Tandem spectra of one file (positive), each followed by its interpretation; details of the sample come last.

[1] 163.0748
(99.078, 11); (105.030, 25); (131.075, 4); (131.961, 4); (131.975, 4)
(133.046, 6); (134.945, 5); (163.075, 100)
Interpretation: The ion is C10H11O2+. This scan alone may not settle the call. It comes off at 32 s.

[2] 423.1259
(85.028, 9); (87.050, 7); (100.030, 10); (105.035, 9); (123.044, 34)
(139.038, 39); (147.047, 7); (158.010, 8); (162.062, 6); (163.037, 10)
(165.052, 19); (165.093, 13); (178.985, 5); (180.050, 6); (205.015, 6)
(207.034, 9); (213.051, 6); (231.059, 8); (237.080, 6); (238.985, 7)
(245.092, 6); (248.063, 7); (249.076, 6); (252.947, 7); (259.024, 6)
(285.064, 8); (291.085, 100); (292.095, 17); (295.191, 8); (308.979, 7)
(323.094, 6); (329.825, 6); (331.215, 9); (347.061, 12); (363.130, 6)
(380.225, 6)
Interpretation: [M+H]+ of C20H22O10; a weak lead is Oc1ccc(C2Oc3cc(OC4OCC(O)C(O)C4O)cc(O)c3CC2O)cc1O or something close to it. This scan alone may not settle the call. It comes off at 43 s.
Possible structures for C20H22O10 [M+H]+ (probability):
- 29% Oc1ccc(C2Oc3cc(OC4OCC(O)C(O)C4O)cc(O)c3CC2O)cc1O
- 12% OCC1OC(Oc2cc(O)c3c(c2)OC(c2ccc(O)c(O)c2)C(O)C3)C(O)C1O
- 5% OCC1OC(OC2Cc3c(O)cc(O)cc3OC2c2ccc(O)c(O)c2)C(O)C1O
- 4% Oc1cc(O)c2c(c1)OC(c1ccc(O)c(O)c1)C(OC1OCC(O)C(O)C1O)C2
- 50% none of these
Fragment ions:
- 323.094 = C12H19O10+
- 291.085 = C15H15O6+
- 165.052 = C9H9O3+
- 163.037 = C9H7O3+
- 139.038 = C7H7O3+
- 85.028 = C4H5O2+

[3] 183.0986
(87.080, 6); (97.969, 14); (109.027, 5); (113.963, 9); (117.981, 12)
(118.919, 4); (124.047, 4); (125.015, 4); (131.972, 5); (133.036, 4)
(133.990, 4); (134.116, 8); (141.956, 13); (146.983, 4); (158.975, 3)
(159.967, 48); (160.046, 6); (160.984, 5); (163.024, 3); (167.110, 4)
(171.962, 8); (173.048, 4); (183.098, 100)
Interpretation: Likely inorganic or metal-containing ion. This scan alone may not settle the call. It comes off at 50 s.

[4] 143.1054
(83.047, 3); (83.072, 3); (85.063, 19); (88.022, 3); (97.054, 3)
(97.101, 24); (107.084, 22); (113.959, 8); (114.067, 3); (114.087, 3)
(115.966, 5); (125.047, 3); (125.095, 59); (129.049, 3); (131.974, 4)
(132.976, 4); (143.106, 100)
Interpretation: Neutral losses: 2 H2O to 107.084. Small ions: 125.095 C8H13O+. It comes off at 52 s.

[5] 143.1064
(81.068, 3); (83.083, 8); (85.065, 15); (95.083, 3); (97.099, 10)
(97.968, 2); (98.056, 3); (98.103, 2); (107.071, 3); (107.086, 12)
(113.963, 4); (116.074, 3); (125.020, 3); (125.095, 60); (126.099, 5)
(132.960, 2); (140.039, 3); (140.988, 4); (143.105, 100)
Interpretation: C8H15O2+; most likely C8H14O2 as [M+H]+. No structure assigned. This scan alone may not settle the call. It comes off at 53 s.
Fragment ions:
- 143.105 = precursor
- 125.095 = C8H13O+
- 85.065 = C5H9O+

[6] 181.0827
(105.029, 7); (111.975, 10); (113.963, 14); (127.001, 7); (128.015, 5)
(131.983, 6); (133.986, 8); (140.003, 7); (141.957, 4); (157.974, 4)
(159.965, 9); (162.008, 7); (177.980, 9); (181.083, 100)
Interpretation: Likely inorganic or metal-containing ion. This scan alone may not settle the call. It comes off at 68 s.

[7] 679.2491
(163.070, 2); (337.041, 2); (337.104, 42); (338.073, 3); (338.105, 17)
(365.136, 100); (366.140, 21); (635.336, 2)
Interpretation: Formula candidates: C35H39N2O12+ 0.08. It comes off at 75 s.

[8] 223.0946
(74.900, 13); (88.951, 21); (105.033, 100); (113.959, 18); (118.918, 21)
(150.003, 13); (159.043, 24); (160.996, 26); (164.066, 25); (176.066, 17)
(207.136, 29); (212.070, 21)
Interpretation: Tentative composition C10H16NaO4+. This scan alone may not settle the call. It comes off at 82 s.

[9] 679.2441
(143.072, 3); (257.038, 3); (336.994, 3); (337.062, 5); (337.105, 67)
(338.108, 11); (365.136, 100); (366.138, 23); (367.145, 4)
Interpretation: C35H35N8O5S+; most likely C35H34N8O5S as [M+H]+. No structure assigned. This scan alone may not settle the call. It comes off at 83 s.
Possible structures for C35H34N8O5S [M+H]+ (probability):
- 22% [C-]#[N+]C(=Cc1cc2c(s1)-c1ccc(N(C)CCOC(=O)NCc3ccc(COc4nc(N)nc5nc[nH]c45)cc3)cc1C2(C)C)C(=O)OC
- 8% COC(=O)C(C#N)=Cc1cc2c(s1)-c1ccc(N(C)CCOC(=O)NCc3ccc(COc4nc(N)nc5nc[nH]c45)cc3)cc1C2(C)C
- 70% none of these

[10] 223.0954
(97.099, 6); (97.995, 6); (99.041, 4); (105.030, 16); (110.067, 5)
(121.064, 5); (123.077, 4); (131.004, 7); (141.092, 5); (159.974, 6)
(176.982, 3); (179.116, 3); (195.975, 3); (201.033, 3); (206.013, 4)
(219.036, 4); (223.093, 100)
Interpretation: Tentative composition C10H16NaO4+. This scan alone may not settle the call. It comes off at 84 s.

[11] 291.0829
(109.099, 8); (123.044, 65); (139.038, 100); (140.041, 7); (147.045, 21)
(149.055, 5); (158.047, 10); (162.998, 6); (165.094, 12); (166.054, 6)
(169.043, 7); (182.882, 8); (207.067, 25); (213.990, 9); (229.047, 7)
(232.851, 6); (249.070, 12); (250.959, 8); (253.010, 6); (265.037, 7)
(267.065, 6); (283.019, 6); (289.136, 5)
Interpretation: Neutral losses: C2H2O to 249.070. Small ions: 139.038 C7H7O3+, 123.044 C7H7O2+. It comes off at 85 s.

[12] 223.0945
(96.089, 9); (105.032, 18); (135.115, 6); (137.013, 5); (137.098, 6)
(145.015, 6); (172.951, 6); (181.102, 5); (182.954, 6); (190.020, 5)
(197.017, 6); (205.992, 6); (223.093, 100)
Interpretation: Tentative composition C10H16NaO4+. This scan alone may not settle the call. It comes off at 91 s.

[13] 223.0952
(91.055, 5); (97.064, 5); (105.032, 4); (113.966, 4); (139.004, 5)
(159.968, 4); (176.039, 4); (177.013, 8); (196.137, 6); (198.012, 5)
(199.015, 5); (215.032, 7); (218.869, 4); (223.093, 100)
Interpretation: Tentative composition C10H16NaO4+. This scan alone may not settle the call. It comes off at 92 s.

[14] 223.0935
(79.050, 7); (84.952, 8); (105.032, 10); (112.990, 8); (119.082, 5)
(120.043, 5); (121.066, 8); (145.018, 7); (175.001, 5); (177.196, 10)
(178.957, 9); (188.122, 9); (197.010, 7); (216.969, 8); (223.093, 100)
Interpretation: Tentative composition C10H16NaO4+. This scan alone may not settle the call. It comes off at 93 s.

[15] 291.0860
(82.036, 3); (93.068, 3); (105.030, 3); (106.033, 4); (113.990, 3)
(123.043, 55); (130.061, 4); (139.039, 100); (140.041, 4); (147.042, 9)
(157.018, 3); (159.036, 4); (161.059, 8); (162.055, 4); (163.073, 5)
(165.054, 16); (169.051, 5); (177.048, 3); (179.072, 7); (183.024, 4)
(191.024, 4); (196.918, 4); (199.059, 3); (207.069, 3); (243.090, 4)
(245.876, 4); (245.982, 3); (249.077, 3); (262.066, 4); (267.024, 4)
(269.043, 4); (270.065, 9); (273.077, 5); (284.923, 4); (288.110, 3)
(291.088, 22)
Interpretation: The ion is C15H15O6+. This scan alone may not settle the call. It comes off at 95 s.

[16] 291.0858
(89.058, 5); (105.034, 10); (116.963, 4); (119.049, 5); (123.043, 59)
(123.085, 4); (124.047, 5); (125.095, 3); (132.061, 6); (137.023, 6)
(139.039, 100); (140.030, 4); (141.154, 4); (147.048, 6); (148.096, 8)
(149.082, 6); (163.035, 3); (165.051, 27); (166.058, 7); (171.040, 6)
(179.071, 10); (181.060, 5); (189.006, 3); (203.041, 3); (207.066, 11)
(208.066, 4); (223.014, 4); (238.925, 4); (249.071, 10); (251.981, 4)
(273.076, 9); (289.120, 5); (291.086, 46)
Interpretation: The ion is C15H15O6+. This scan alone may not settle the call. It comes off at 96 s.

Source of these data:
Organism: Homo sapiens
Mass spectrometer: maXis
Run details: material: feces
Dataset: Danone fermentation study
Accession: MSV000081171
